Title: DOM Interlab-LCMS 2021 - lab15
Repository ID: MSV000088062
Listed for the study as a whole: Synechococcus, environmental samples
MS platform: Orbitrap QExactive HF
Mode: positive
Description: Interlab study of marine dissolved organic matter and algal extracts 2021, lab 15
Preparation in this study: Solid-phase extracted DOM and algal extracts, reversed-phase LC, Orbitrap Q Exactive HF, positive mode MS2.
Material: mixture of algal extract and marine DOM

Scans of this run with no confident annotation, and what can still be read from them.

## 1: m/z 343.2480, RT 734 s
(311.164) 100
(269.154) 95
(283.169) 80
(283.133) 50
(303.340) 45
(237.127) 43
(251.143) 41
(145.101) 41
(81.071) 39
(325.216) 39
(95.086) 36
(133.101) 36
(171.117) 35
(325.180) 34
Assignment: Tentative composition C19H35O5+. This ion alone may not settle the call.

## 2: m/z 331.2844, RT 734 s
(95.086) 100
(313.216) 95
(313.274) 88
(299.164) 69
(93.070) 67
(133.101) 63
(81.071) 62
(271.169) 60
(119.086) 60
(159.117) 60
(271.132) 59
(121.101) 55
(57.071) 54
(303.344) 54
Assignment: The ion is C19H39O4+.

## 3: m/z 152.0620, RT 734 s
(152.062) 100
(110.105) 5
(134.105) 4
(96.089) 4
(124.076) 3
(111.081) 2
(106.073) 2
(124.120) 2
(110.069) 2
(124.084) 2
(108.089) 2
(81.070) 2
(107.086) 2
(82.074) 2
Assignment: Unknown.

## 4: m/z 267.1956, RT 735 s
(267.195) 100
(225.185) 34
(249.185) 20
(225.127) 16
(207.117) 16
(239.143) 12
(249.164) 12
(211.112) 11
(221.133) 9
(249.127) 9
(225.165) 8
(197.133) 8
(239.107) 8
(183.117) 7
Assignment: C16H27O3+; most likely C16H26O3 as [M+H]+. No structure assigned.

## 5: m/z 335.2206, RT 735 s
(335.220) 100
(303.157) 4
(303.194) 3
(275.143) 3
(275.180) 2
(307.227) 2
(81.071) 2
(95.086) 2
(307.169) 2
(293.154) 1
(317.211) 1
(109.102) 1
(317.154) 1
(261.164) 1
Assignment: Tentative composition C18H32NaO4+.

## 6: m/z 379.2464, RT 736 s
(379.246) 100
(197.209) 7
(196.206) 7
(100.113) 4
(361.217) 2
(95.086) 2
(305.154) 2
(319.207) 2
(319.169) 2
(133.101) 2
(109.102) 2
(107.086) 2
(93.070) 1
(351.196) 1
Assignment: Tentative composition C20H36NaO5+. This scan alone may not settle the call.

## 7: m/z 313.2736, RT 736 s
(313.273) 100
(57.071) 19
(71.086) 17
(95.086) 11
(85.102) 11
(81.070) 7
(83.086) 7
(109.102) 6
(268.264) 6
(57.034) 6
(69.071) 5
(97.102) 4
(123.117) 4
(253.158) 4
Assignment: Probably MG 16:0, C19H38O4, as [M+H-H2O]+.
Fragment ions: 313.273 = C19H37O3+ (precursor); 123.117 = C9H15+; 109.102 = C8H13+; 97.102 = C7H13+; 95.086 = C7H11+; 85.102 = C6H13+; 83.086 = C6H11+; 81.070 = C6H9+; 71.086 = C5H11+; 69.071 = C5H9+; 57.071 = C4H9+; 57.034 = C3H5O+

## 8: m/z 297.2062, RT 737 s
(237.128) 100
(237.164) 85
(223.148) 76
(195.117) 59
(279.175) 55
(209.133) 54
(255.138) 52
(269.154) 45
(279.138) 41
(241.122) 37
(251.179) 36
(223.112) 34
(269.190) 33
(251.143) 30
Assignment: The ion is C17H29O4+. This ion alone may not settle the call.

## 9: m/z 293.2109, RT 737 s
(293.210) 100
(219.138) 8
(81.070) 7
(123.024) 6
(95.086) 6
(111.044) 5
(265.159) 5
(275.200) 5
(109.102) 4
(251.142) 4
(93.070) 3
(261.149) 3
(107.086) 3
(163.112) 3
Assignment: Neutral losses: H2O to 275.200. Small ions: 111.044 C6H7O2+, 109.102 C8H13+, 107.086 C8H11+, 95.086 C7H11+, 93.070 C7H9+, 81.070 C6H9+.

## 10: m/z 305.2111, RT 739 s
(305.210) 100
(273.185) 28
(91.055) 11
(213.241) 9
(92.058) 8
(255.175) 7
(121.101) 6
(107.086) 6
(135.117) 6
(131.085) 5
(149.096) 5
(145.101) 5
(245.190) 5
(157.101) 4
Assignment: The ion is C19H29O3+.
Fragment ions: 305.210 = C19H29O3+ (precursor); 255.175 = C18H23O+; 157.101 = C12H13+; 149.096 = C10H13O+; 145.101 = C11H13+; 135.117 = C10H15+; 131.085 = C10H11+; 121.101 = C9H13+; 107.086 = C8H11+; 91.055 = C7H7+

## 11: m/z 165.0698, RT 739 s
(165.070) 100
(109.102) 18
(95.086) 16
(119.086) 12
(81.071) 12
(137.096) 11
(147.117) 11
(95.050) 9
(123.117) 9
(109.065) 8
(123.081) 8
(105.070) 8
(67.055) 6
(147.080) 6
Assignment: Unknown.

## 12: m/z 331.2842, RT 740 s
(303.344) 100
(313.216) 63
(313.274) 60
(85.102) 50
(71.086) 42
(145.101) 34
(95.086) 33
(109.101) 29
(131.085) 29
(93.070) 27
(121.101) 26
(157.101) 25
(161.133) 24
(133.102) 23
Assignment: Tentative composition C19H39O4+.
Fragment ions: 313.274 = C19H37O3+; 161.133 = C12H17+; 145.101 = C11H13+; 133.102 = C10H13+; 131.085 = C10H11+; 121.101 = C9H13+; 109.101 = C8H13+; 95.086 = C7H11+; 93.070 = C7H9+; 85.102 = C6H13+; 71.086 = C5H11+

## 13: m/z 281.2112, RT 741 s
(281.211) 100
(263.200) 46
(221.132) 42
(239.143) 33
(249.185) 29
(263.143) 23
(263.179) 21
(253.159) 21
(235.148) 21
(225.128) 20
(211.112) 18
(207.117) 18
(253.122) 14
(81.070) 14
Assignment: The ion is C17H29O3+.

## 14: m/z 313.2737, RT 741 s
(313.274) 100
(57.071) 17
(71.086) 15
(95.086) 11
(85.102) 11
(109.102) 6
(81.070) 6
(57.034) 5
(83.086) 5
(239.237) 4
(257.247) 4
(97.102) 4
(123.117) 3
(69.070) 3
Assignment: Probably MG 16:0, C19H38O4, as [M+H-H2O]+.
Fragment ions: 313.274 = C19H37O3+ (precursor); 257.247 = C16H33O2+; 239.237 = C16H31O+; 123.117 = C9H15+; 109.102 = C8H13+; 97.102 = C7H13+; 95.086 = C7H11+; 85.102 = C6H13+; 83.086 = C6H11+; 81.070 = C6H9+; 71.086 = C5H11+; 69.070 = C5H9+; 57.071 = C4H9+; 57.034 = C3H5O+

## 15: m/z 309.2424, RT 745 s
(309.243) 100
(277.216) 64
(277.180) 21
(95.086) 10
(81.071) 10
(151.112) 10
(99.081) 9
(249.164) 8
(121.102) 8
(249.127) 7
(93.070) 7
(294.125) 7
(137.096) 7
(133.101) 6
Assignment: C19H33O3+; most likely C19H32O3 as [M+H]+. No structure assigned.
Fragment ions: 309.243 = C19H33O3+ (precursor); 277.216 = C18H29O2+; 151.112 = C10H15O+; 137.096 = C9H13O+; 133.101 = C10H13+; 121.102 = C9H13+; 99.081 = C6H11O+; 95.086 = C7H11+; 93.070 = C7H9+; 81.071 = C6H9+

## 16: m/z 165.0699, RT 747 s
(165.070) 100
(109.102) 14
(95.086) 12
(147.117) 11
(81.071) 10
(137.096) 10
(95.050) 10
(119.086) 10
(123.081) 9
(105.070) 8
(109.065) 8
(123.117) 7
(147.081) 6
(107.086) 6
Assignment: No confident match or formula.

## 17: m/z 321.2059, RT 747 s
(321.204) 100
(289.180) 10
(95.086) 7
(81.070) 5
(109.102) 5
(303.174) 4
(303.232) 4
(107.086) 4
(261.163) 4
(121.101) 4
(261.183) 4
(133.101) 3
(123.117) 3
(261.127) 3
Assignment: Neutral losses: CH4O to 289.180. Small ions: 133.101 C10H13+, 123.117 C9H15+, 121.101 C9H13+, 109.102 C8H13+, 107.086 C8H11+, 95.086 C7H11+, 81.070 C6H9+.

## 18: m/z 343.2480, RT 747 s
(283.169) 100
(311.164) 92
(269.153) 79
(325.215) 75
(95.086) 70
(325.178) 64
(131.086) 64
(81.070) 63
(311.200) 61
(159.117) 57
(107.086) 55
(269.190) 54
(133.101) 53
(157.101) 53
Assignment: Tentative composition C19H35O5+. This scan alone may not settle the call.
Fragment ions: 159.117 = C12H15+; 157.101 = C12H13+; 133.101 = C10H13+; 131.086 = C10H11+; 107.086 = C8H11+; 95.086 = C7H11+; 81.070 = C6H9+

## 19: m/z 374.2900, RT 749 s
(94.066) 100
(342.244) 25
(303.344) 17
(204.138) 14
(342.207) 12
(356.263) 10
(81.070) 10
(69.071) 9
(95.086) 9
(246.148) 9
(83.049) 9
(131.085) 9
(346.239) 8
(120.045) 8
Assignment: Tentative composition C20H40NO5+. This scan alone may not settle the call.
Candidates for C20H36O5 [M+NH4]+, with the chance of each: 0.28 PGF1alpha (LMFA03010137), CCCCCC(O)C=CC1C(O)CC(O)C1CCCCCCC(=O)O; 0.72 other
Fragment ions: 204.138 = C13H18NO+; 131.085 = C10H11+; 120.045 = C7H6NO+; 95.086 = C7H11+; 94.066 = C6H8N+; 83.049 = C5H7O+; 81.070 = C6H9+; 69.071 = C5H9+

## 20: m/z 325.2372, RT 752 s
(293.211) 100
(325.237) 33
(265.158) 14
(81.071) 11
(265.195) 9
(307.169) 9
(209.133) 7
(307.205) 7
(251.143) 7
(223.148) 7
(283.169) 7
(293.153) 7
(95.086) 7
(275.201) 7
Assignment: C19H33O4+; most likely C19H32O4 as [M+H]+. No structure assigned.
Fragment ions: 325.237 = C19H33O4+ (precursor); 293.211 = C18H29O3+; 275.201 = C18H27O2+; 223.148 = C17H19+; 209.133 = C16H17+; 95.086 = C7H11+; 81.071 = C6H9+

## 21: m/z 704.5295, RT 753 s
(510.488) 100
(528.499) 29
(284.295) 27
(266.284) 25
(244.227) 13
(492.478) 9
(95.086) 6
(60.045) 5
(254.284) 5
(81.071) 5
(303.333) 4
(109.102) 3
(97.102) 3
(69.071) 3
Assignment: [M+H]+ of C38H73NO10; a weak lead is Alpha-Galactouronosylceramide II, CCCCCCCCCCCCCCCC(O)C(COC1OC(C(=O)O)C(O)C(O)C1O)NC(=O)C(O)CCCCCCCCCCCC or something close to it.
Candidates for C38H73NO10 [M+H]+, with the chance of each: 0.70 Alpha-Galactouronosylceramide II, CCCCCCCCCCCCCCCC(O)C(COC1OC(C(=O)O)C(O)C(O)C1O)NC(=O)C(O)CCCCCCCCCCCC; 0.30 other
Fragment ions: 528.499 = C32H66NO4+; 510.488 = C32H64NO3+; 492.478 = C32H62NO2+; 284.295 = C18H38NO+; 266.284 = C18H36N+; 254.284 = C17H36N+; 244.227 = C14H30NO2+; 95.086 = C7H11+; 81.071 = C6H9+; 60.045 = C2H6NO+

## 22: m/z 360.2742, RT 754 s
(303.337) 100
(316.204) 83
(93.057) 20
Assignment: Tentative composition C19H38NO5+. This ion alone may not settle the call.

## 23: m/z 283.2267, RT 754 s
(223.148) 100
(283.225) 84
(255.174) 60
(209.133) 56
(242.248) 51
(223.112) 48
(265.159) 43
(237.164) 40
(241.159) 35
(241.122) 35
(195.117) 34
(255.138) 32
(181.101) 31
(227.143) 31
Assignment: Tentative composition C17H31O3+. This scan alone may not settle the call.

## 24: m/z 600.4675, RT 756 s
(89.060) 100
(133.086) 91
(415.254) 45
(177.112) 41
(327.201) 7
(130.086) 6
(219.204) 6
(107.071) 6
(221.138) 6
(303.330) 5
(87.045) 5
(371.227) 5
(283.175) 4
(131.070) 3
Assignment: [M+NH4]+ of C30H62O10; probably Polidocanol, CCCCCCCCCCCCOCCOCCOCCOCCOCCOCCOCCOCCOCCO or a near isomer.
Candidates for C30H62O10 [M+NH4]+, with the chance of each: 0.71 Polidocanol, CCCCCCCCCCCCOCCOCCOCCOCCOCCOCCOCCOCCOCCO; 0.29 other
Fragment ions: 415.254 = C18H39O10+; 283.175 = C12H27O7+; 221.138 = C10H21O5+; 177.112 = C8H17O4+; 133.086 = C6H13O3+; 107.071 = C4H11O3+; 89.060 = C4H9O2+; 87.045 = C4H7O2+

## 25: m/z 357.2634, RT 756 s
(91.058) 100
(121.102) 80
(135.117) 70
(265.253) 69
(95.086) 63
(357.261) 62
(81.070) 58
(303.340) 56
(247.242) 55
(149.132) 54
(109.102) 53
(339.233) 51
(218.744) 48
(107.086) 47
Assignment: C20H37O5+; most likely C20H36O5 as [M+H]+. No structure assigned.
Fragment ions: 357.261 = C20H37O5+ (precursor); 265.253 = C18H33O+; 247.242 = C18H31+; 149.132 = C11H17+; 135.117 = C10H15+; 121.102 = C9H13+; 109.102 = C8H13+; 107.086 = C8H11+; 95.086 = C7H11+; 81.070 = C6H9+

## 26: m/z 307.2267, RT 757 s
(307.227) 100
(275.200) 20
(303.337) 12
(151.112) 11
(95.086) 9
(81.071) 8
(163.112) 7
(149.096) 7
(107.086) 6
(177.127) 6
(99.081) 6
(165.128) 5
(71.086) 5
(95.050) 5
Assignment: The ion is C19H31O3+.
Candidates for C19H30O3 [M+H]+, with the chance of each: 0.14 CCC=CCC1C(=O)C=CC1CCCCCCCC(=O)OC; 0.86 other
Fragment ions: 307.227 = C19H31O3+ (precursor); 177.127 = C12H17O+; 165.128 = C11H17O+; 163.112 = C11H15O+; 151.112 = C10H15O+; 149.096 = C10H13O+; 107.086 = C8H11+; 99.081 = C6H11O+; 95.086 = C7H11+; 95.050 = C6H7O+; 81.071 = C6H9+; 71.086 = C5H11+

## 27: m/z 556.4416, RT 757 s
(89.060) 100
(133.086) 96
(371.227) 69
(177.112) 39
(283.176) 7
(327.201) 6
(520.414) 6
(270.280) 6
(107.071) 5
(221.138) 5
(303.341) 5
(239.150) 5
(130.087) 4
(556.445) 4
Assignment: [M+NH4]+ of C28H58O9; probably Octaethylene glycol monododecyl ether, CCCCCCCCCCCCOCCOCCOCCOCCOCCOCCOCCOCCO or a near isomer.
Candidates for C28H58O9 [M+NH4]+, with the chance of each: 0.74 Octaethylene glycol monododecyl ether, CCCCCCCCCCCCOCCOCCOCCOCCOCCOCCOCCOCCO; 0.26 other
Fragment ions: 556.445 = C28H62NO9+ (precursor); 371.227 = C16H35O9+; 283.176 = C12H27O7+; 270.280 = C17H36NO+; 239.150 = C10H23O6+; 221.138 = C10H21O5+; 177.112 = C8H17O4+; 133.086 = C6H13O3+; 107.071 = C4H11O3+; 89.060 = C4H9O2+

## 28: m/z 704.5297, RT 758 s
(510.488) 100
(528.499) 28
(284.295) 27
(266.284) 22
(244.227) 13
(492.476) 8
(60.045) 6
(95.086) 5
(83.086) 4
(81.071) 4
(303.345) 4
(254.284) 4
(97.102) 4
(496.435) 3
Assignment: [M+H]+ of C38H73NO10; a weak lead is Alpha-Galactouronosylceramide II, CCCCCCCCCCCCCCCC(O)C(COC1OC(C(=O)O)C(O)C(O)C1O)NC(=O)C(O)CCCCCCCCCCCC or something close to it.
Candidates for C38H73NO10 [M+H]+, with the chance of each: 0.69 Alpha-Galactouronosylceramide II, CCCCCCCCCCCCCCCC(O)C(COC1OC(C(=O)O)C(O)C(O)C1O)NC(=O)C(O)CCCCCCCCCCCC; 0.31 other
Fragment ions: 528.499 = C32H66NO4+; 510.488 = C32H64NO3+; 284.295 = C18H38NO+; 266.284 = C18H36N+; 244.227 = C14H30NO2+; 95.086 = C7H11+; 83.086 = C6H11+; 81.071 = C6H9+; 60.045 = C2H6NO+

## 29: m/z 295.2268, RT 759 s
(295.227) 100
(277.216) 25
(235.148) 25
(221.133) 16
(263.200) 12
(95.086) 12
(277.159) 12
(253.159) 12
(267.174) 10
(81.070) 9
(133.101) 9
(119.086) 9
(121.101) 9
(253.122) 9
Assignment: Tentative composition C18H31O3+.
